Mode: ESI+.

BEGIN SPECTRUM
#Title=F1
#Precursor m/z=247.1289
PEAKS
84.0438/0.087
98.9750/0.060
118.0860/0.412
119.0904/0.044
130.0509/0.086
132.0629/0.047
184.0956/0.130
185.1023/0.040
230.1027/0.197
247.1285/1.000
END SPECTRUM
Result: Ion C10H19N2O5+, likely [M+H]+ of C10H18N2O5; structure open. Class: Carboxylic acids and derivatives. It comes off at 0.7 min.
Assigned peaks: m/z 247.1285 precursor; m/z 230.1027 C10H16NO5+ loss of NH3; m/z 130.0509 C5H8NO3+; m/z 118.0860 C5H12NO2+; m/z 84.0438 C4H6NO+
Ranked candidates for C10H18N2O5 [M+H]+: gamma-glutamylvaline, CC(C)C(NC(=O)CCC(N)C(=O)O)C(=O)O 0.30; 2-amino-5-[[(1S)-1-carboxybutyl]amino]-5-oxopentanoic acid, CCCC(NC(=O)CCC(N)C(=O)O)C(=O)O 0.30; something else 0.40

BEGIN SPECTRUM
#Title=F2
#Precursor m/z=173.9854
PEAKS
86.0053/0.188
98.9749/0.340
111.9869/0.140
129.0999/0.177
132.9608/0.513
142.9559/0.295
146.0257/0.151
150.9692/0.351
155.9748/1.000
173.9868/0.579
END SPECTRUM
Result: Best ion formula, uncertain: C5H4NO4S+. It comes off at 1.3 min.

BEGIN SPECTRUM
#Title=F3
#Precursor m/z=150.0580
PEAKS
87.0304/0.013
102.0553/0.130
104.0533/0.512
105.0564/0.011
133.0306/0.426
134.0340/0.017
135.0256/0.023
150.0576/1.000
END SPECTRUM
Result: [M+H]+ of C5H11NO2S, probably Methionine, CSCCC(N)C(=O)O. A better scan would help confirm this. It comes off at 0.4 min.
Assigned peaks: m/z 150.0576 precursor; m/z 104.0533 C4H10NS+ loss of CH2O2; m/z 102.0553 C4H8NO2+ loss of CH4S
Ranked candidates for C5H11NO2S [M+H]+: Methionine, CSCCC(N)C(=O)O 0.79; something else 0.21

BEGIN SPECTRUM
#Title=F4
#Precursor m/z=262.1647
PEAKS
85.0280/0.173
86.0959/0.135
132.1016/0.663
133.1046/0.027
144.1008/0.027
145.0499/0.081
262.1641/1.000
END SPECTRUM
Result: Ion C12H24NO5+, likely [M+H]+ of C12H23NO5; structure open. Class: Carboxylic acids and derivatives. It comes off at 0.4 min.
Assigned peaks: m/z 262.1641 precursor; m/z 145.0499 C6H9O4+; m/z 132.1016 C6H14NO2+; m/z 86.0959 C5H12N+; m/z 85.0280 C4H5O2+

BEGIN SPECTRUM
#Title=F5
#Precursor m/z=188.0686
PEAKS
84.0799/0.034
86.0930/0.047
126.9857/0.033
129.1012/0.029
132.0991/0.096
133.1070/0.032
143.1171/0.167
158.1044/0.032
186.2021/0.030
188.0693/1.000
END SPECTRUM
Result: Composition C9H11NNaO2+; not identified further. This ion alone may not settle the call. It comes off at 1.1 min.

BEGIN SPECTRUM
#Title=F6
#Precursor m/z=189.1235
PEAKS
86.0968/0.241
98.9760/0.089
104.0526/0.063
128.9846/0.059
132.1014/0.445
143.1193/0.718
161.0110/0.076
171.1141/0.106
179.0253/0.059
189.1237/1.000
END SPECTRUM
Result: Composition C8H17N2O3+; not identified further. A better scan would help confirm this. It comes off at 1.3 min.

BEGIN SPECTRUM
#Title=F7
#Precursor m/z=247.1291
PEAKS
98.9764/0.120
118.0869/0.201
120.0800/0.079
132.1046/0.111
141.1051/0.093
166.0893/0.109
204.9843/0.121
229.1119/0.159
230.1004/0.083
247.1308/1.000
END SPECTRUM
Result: Precursor loses C5H7NO3 to 118.0869. Low-mass fragments fit 118.0869 C5H12NO2+. Formula: undetermined. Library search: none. It comes off at 1.2 min.

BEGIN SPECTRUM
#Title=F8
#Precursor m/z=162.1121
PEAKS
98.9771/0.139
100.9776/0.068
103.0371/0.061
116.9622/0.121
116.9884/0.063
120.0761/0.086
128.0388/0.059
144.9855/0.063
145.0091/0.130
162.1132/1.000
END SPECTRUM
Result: Likely inorganic or metal-containing ion. A better scan would help confirm this. It comes off at 1.7 min.

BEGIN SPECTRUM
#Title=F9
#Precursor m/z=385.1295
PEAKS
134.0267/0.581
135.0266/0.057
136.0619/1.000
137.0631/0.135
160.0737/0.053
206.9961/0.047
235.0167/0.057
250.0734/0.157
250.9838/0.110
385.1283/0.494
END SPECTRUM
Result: [M+H]+ of C14H20N6O5S, probably S-adenosylhomocysteine, Nc1ncnc2c1ncn2C1OC(CSCCC(N)C(=O)O)C(O)C1O. It comes off at 0.9 min.
Assigned peaks: m/z 385.1283 precursor; m/z 235.0167 C10H7N2O3S+; m/z 136.0619 C5H6N5+ protonated adenine; m/z 135.0266 C8H7S+; m/z 134.0267 C4H8NO2S+
Ranked candidates for C14H20N6O5S [M+H]+: S-adenosylhomocysteine, Nc1ncnc2c1ncn2C1OC(CSCCC(N)C(=O)O)C(O)C1O 0.85; something else 0.15

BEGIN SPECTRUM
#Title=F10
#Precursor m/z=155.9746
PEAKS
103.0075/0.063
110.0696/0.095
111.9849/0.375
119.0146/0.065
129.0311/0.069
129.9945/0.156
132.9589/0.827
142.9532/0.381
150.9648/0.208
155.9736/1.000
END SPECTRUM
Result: Likely inorganic or metal-containing ion. It comes off at 1.3 min.

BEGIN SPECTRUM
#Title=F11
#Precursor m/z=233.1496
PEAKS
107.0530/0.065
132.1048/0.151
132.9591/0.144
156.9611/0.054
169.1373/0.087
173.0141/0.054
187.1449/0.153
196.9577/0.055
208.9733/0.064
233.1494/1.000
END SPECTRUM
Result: Best ion formula, uncertain: C10H21N2O4+. It comes off at 1.3 min.

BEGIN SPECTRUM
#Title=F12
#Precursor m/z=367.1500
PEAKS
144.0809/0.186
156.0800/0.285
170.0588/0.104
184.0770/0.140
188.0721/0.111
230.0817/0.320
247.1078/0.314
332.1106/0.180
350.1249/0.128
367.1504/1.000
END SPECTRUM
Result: Low-mass fragments fit 144.0809 C10H10N+. Formula: undetermined. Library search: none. It comes off at 1.0 min.

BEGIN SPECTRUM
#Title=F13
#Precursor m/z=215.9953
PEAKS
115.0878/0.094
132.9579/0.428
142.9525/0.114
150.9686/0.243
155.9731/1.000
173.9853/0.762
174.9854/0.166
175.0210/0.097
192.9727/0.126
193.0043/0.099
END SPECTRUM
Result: Likely inorganic or metal-containing ion. A better scan would help confirm this. It comes off at 1.4 min.

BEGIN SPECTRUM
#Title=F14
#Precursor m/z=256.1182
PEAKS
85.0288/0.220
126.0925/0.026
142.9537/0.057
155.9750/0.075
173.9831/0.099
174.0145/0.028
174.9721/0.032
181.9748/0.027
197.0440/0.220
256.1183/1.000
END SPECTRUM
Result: Best ion formula, uncertain: C12H18NO5+. It comes off at 1.6 min.

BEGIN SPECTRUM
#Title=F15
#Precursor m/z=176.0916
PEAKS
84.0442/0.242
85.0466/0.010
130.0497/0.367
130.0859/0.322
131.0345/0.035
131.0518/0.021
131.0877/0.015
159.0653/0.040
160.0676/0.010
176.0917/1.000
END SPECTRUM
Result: [M+H]+ of C7H13NO4, probably Poly(gamma-ethyl L-glutamate), CCOC(=O)CCC(N)C(=O)O. It comes off at 0.4 min.
Assigned peaks: m/z 176.0917 precursor; m/z 159.0653 C7H11O4+ loss of NH3; m/z 131.0345 C5H7O4+ loss of C2H7N; m/z 130.0859 C6H12NO2+ loss of CH2O2; m/z 130.0497 C5H8NO3+ loss of C2H6O; m/z 84.0442 C4H6NO+ loss of C3H8O3
Ranked candidates for C7H13NO4 [M+H]+: Poly(gamma-ethyl L-glutamate), CCOC(=O)CCC(N)C(=O)O 0.76; something else 0.24

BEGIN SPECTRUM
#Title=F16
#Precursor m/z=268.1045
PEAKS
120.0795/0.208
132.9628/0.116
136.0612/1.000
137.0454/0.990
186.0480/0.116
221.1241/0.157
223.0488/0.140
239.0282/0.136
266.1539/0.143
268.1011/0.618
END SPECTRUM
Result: Precursor loses C5H8O4 to 136.0612. Formula: undetermined. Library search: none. It comes off at 1.5 min.

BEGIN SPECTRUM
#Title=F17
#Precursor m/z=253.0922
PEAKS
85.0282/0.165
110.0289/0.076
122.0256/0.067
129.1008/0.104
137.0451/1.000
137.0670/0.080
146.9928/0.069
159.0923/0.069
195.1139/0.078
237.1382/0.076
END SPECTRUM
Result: Tentatively Deoxyinosine, O=c1[nH]cnc2c1ncn2C1CC(O)C(CO)O1 or a related isomer (C10H12N4O4, [M+H]+). A better scan would help confirm this. It comes off at 1.4 min.
Assigned peaks: m/z 137.0451 C5H5N4O+; m/z 85.0282 C4H5O2+
Ranked candidates for C10H12N4O4 [M+H]+: Deoxyinosine, O=c1[nH]cnc2c1ncn2C1CC(O)C(CO)O1 0.28; O=c1[nH]cnc2c1ncn2C1OC(CO)CC1O 0.05; something else 0.67

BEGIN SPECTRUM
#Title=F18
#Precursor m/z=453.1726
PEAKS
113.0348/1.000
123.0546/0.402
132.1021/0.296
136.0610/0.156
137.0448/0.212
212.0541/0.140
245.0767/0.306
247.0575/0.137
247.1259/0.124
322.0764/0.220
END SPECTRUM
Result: Low-mass fragments fit 132.1021 C6H14NO2+, 113.0348 C4H5N2O2+. Formula: undetermined. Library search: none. It comes off at 0.6 min.

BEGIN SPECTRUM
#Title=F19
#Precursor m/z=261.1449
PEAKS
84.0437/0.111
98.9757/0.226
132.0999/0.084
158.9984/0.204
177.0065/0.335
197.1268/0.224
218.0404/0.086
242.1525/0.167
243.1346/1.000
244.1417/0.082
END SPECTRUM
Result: Best ion formula, uncertain: C11H21N2O5+. A better scan would help confirm this. It comes off at 1.4 min.

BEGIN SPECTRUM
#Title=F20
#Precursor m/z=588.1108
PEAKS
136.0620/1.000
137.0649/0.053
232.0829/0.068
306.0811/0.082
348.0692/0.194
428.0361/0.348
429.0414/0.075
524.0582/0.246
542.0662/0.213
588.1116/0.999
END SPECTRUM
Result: Tentatively CCOC1OC(COP(=O)(O)OP(=O)(O)OCC2OC(n3cnc4c(N)ncnc43)C(O)C2O)C(O)C1O or a related isomer (C17H27N5O14P2, [M+H]+). It comes off at 1.2 min.
Assigned peaks: m/z 588.1116 precursor; m/z 524.0582 C15H20N5O12P2+ loss of C2H8O2; m/z 136.0620 C5H6N5+
Ranked candidates for C17H27N5O14P2 [M+H]+: CCOC1OC(COP(=O)(O)OP(=O)(O)OCC2OC(n3cnc4c(N)ncnc43)C(O)C2O)C(O)C1O 0.67; something else 0.33

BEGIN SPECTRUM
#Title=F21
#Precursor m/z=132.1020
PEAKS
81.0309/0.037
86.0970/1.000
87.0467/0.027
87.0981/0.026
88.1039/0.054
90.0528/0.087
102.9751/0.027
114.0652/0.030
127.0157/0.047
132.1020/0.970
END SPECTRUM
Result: Ion C6H14NO2+, likely [M+H]+ of C6H13NO2; structure open. Class: Carboxylic acids and derivatives. A better scan would help confirm this. It comes off at 0.9 min.
Assigned peaks: m/z 132.1020 precursor; m/z 86.0970 C5H12N+ loss of CH2O2
Ranked candidates for C6H13NO2 [M+H]+: Isoleucine, CCC(C)C(N)C(=O)O 0.22; Leucine, CC(C)CC(N)C(=O)O 0.06; something else 0.72

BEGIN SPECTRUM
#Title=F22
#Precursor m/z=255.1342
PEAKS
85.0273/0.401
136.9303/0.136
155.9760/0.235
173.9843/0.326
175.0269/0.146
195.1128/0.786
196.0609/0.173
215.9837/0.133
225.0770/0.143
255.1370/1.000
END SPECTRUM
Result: Precursor loses C3H9N to 196.0609, C2H4O2 to 195.1128. Formula: undetermined. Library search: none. It comes off at 1.8 min.

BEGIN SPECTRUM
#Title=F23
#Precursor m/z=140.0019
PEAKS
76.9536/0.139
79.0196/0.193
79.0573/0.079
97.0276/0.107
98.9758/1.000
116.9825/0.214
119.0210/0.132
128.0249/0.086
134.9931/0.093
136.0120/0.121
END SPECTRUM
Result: Best ion formula, uncertain: C2H6NO4S+. A better scan would help confirm this. It comes off at 1.7 min.

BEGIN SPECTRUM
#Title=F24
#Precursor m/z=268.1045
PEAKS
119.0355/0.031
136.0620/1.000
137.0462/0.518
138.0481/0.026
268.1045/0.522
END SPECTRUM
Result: [M+H]+ of C10H13N5O4, probably Adenosine, Nc1ncnc2c1ncn2C1OC(CO)C(O)C1O. Class: Purine nucleosides. It comes off at 1.0 min.
Assigned peaks: m/z 268.1045 precursor; m/z 137.0462 C5H5N4O+; m/z 136.0620 C5H6N5+ protonated adenine
Ranked candidates for C10H13N5O4 [M+H]+: Adenosine, Nc1ncnc2c1ncn2C1OC(CO)C(O)C1O 0.83; something else 0.17

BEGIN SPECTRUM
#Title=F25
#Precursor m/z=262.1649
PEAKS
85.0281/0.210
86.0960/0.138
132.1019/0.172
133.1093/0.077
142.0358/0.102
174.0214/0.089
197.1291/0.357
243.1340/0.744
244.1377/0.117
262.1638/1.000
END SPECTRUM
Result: Best ion formula, uncertain: C12H24NO5+. A better scan would help confirm this. It comes off at 1.3 min.

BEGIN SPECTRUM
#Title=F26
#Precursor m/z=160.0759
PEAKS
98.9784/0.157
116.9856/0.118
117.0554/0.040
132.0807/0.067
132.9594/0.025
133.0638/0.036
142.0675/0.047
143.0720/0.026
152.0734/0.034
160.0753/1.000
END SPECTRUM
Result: Ion C10H10NO+, likely [M+H]+ of C10H9NO; structure open. It comes off at 0.9 min.

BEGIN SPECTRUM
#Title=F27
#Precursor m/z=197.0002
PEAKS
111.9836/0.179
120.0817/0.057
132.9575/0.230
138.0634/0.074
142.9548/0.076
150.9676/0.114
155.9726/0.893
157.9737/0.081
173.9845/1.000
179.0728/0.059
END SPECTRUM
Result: Likely inorganic or metal-containing ion. It comes off at 1.6 min.

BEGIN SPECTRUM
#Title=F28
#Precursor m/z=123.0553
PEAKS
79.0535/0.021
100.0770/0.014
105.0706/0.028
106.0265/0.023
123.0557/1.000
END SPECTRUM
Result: Ion C6H7N2O+, likely [M+H]+ of C6H6N2O; structure open. It comes off at 1.7 min.

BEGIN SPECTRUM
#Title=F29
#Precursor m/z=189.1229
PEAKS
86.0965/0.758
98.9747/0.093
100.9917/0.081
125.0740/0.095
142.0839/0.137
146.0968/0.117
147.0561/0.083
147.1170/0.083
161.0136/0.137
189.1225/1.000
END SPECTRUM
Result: Composition C8H17N2O3+; not identified further. A better scan would help confirm this. It comes off at 0.8 min.

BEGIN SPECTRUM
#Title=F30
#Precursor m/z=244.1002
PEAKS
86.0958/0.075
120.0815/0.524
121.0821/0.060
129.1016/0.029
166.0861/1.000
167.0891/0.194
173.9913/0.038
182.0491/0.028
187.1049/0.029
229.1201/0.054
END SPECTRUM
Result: Tentative formulas, best first: C11H18NO3S+ 0.56. If right, neutral C11H17NO3S, [M+H]+. Assuming C11H18NO3S+: assigned ions: 166.0861 C9H12NO2+, 120.0815 C8H10N+, 86.0958 C5H12N+. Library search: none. It comes off at 1.2 min.

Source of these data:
Instrument: maXis
Preparation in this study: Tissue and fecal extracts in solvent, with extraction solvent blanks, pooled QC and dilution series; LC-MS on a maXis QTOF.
Run type: pooled QC
Study: CalTech murine model autism study
MassIVE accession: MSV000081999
